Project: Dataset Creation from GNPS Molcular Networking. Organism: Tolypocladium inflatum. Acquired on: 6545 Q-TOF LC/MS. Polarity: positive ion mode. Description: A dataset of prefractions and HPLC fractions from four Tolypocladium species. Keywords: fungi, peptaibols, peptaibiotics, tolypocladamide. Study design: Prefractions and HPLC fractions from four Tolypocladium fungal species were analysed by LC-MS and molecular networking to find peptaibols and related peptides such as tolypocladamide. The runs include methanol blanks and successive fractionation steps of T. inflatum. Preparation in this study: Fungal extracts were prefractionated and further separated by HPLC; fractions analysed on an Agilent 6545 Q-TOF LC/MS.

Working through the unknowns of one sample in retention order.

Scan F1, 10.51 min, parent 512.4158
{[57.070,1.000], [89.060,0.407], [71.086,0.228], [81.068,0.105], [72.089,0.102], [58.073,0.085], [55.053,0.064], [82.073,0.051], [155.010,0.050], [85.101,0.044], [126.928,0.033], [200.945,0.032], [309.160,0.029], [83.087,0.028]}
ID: [M+NH4]+ of C26H54O8; a weak lead is Dodecylheptaglycol, CCCCCCCCCCCCOCCOCCOCCOCCOCCOCCOCCO or something close to it. Likely class: Organooxygen compounds. This scan alone may not settle the call.
Structure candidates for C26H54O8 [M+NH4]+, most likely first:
  Dodecylheptaglycol, CCCCCCCCCCCCOCCOCCOCCOCCOCCOCCOCCO (0.58)
  not listed (0.42)
Peak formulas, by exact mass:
  m/z 89.060 C4H9O2+
  m/z 85.101 C6H13+
  m/z 71.086 C5H11+
  m/z 57.070 C4H9+

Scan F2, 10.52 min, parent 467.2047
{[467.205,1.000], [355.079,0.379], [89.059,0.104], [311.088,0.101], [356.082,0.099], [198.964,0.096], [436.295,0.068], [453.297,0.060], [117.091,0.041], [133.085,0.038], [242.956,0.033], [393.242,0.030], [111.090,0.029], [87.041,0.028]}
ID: Low-mass fragments fit 133.085 C6H13O3+, 117.091 C6H13O2+, 89.059 C4H9O2+. Commonly read as 89.059 (polyethylene glycol unit), though other structures fit. Ranked ion formulas (unconfirmed): C20H36O10P+ (43% of fragment height).

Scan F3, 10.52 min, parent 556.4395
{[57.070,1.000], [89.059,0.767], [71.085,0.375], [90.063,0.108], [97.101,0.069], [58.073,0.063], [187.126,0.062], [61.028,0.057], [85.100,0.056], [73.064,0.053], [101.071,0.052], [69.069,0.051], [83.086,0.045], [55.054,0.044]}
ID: Likely Octaethylene glycol monododecyl ether, CCCCCCCCCCCCOCCOCCOCCOCCOCCOCCOCCOCCO or a close isomer (C28H58O9, [M+NH4]+). Likely class: Organooxygen compounds.
Structure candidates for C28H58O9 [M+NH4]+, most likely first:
  Octaethylene glycol monododecyl ether, CCCCCCCCCCCCOCCOCCOCCOCCOCCOCCOCCOCCO (0.70)
  CCCCCCCCCCOCCOCCOCCOCCOCCOCCOCCOCCOCC (0.03)
  not listed (0.27)
Peak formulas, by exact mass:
  m/z 97.101 C7H13+
  m/z 89.059 C4H9O2+
  m/z 85.100 C6H13+
  m/z 83.086 C6H11+
  m/z 73.064 C4H9O+
  m/z 71.085 C5H11+
  m/z 61.028 C2H5O2+
  m/z 57.070 C4H9+
  m/z 55.054 C4H7+

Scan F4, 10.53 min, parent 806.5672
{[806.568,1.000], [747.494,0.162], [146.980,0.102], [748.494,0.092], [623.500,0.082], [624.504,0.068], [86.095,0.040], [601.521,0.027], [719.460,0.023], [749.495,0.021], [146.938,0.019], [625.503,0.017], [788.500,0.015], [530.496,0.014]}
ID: Tentative composition C44H82NNaO8P+. Likely class: Glycerophospholipids.
Peak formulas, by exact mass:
  m/z 806.568 precursor
  m/z 749.495 C40H73NNaO8P+•
  m/z 747.494 C41H73NaO8P+ (C3H9N lost)
  m/z 719.460 C39H69NaO8P+ (C5H13N lost)

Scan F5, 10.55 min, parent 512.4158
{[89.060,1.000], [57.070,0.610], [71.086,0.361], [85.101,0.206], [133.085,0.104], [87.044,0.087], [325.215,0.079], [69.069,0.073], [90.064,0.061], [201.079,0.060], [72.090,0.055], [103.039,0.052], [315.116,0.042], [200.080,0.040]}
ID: [M+NH4]+ of C26H54O8; a weak lead is Dodecylheptaglycol, CCCCCCCCCCCCOCCOCCOCCOCCOCCOCCOCCO or something close to it. Likely class: Organooxygen compounds.
Structure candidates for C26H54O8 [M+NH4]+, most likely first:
  Dodecylheptaglycol, CCCCCCCCCCCCOCCOCCOCCOCCOCCOCCOCCO (0.51)
  not listed (0.49)
Peak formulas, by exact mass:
  m/z 133.085 C6H13O3+
  m/z 103.039 C4H7O3+
  m/z 89.060 C4H9O2+
  m/z 87.044 C4H7O2+
  m/z 85.101 C6H13+
  m/z 71.086 C5H11+
  m/z 69.069 C5H9+
  m/z 57.070 C4H9+

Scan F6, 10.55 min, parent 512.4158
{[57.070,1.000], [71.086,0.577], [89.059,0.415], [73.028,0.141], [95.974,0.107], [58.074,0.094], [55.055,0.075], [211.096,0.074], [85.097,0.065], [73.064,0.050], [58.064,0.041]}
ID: [M+NH4]+ of C26H54O8; a weak lead is Dodecylheptaglycol, CCCCCCCCCCCCOCCOCCOCCOCCOCCOCCOCCO or something close to it.
Structure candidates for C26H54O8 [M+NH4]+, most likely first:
  Dodecylheptaglycol, CCCCCCCCCCCCOCCOCCOCCOCCOCCOCCOCCO (0.53)
  not listed (0.47)
Peak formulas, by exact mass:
  m/z 211.096 C11H15O4+
  m/z 89.059 C4H9O2+
  m/z 73.064 C4H9O+
  m/z 73.028 C3H5O2+
  m/z 71.086 C5H11+
  m/z 57.070 C4H9+
  m/z 55.055 C4H7+

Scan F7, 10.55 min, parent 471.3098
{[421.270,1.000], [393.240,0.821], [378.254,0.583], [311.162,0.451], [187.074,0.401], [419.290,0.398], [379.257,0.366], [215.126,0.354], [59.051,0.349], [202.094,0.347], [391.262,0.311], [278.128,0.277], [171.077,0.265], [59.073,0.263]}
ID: Low-mass fragments fit 171.077 C7H11N2O3+.

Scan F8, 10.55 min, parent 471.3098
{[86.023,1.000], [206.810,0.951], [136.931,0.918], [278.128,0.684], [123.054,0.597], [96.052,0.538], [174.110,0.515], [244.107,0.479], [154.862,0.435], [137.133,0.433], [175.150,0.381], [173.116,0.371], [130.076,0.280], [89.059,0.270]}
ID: Low-mass fragments fit 137.133 C10H17+, 86.023 C3H4NO2+.

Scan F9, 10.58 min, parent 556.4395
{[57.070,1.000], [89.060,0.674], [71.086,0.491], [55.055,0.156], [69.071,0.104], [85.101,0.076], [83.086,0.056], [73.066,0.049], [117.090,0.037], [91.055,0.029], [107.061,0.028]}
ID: Likely Octaethylene glycol monododecyl ether, CCCCCCCCCCCCOCCOCCOCCOCCOCCOCCOCCOCCO or a close isomer (C28H58O9, [M+NH4]+). Likely class: Organooxygen compounds.
Structure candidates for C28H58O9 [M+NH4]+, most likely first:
  Octaethylene glycol monododecyl ether, CCCCCCCCCCCCOCCOCCOCCOCCOCCOCCOCCOCCO (0.72)
  not listed (0.28)
Peak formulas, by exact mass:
  m/z 89.060 C4H9O2+
  m/z 85.101 C6H13+
  m/z 83.086 C6H11+
  m/z 71.086 C5H11+
  m/z 69.071 C5H9+
  m/z 57.070 C4H9+
  m/z 55.055 C4H7+

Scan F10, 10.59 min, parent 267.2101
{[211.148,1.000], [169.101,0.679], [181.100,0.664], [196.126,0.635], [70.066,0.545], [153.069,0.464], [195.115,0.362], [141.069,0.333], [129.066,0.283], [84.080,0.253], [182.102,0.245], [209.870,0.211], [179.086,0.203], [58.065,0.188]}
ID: Neutral losses: C4H8 to 211.148. Low-mass fragments fit 169.101 C13H13+, 58.065 C3H8N+.

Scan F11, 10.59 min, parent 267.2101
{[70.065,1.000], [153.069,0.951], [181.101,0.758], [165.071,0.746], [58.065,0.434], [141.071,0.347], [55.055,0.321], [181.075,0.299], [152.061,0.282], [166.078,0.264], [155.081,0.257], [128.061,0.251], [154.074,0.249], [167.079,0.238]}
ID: Low-mass fragments fit 58.065 C3H8N+, 55.055 C4H7+.

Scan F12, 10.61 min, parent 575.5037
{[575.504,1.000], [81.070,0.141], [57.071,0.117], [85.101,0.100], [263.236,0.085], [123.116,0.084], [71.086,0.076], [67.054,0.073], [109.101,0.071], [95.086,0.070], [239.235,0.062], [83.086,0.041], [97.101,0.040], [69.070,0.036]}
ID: Likely formula C37H68O5 ([M+H-H2O]+, ion C37H67O4+). Likely class: Glycerolipids.
Peak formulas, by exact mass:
  m/z 575.504 precursor
  m/z 123.116 C9H15+
  m/z 109.101 C8H13+
  m/z 97.101 C7H13+
  m/z 95.086 C7H11+
  m/z 85.101 C6H13+
  m/z 83.086 C6H11+
  m/z 81.070 C6H9+
  m/z 71.086 C5H11+
  m/z 69.070 C5H9+
  m/z 67.054 C5H7+
  m/z 57.071 C4H9+

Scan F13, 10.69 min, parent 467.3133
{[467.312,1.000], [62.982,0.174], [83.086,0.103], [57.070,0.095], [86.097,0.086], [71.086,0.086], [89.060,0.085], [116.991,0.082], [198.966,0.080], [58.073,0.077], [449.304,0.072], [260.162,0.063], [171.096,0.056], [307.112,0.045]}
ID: Low-mass fragments fit 89.060 C4H9O2+, 86.097 C5H12N+, 71.086 C5H11+. Commonly read as 89.060 (polyethylene glycol unit), 86.097 (leucine or isoleucine immonium), though other structures fit.

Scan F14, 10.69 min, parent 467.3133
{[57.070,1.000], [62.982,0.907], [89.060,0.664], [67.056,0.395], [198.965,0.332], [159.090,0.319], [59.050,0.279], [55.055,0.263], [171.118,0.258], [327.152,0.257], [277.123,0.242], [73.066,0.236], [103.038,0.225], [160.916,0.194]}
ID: Tentative composition C23H48O7P+. This scan alone may not settle the call.

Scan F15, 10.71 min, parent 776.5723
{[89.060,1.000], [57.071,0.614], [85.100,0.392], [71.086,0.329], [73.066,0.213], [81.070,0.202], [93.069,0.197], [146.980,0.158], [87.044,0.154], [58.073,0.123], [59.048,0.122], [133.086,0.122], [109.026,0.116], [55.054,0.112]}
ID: [M+NH4]+ of C38H78O14; a weak lead is CCCCCCCCCCCCOCCOCCOCCOCCOCCOCCOCCOCCOCCOCCOCCOCCOCCO or something close to it. This scan alone may not settle the call.
Structure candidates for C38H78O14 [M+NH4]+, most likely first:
  CCCCCCCCCCCCOCCOCCOCCOCCOCCOCCOCCOCCOCCOCCOCCOCCOCCO (0.64)
  not listed (0.36)
Peak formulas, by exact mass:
  m/z 133.086 C6H13O3+
  m/z 93.069 C7H9+
  m/z 89.060 C4H9O2+
  m/z 87.044 C4H7O2+
  m/z 85.100 C6H13+
  m/z 81.070 C6H9+
  m/z 71.086 C5H11+
  m/z 57.071 C4H9+
  m/z 55.054 C4H7+
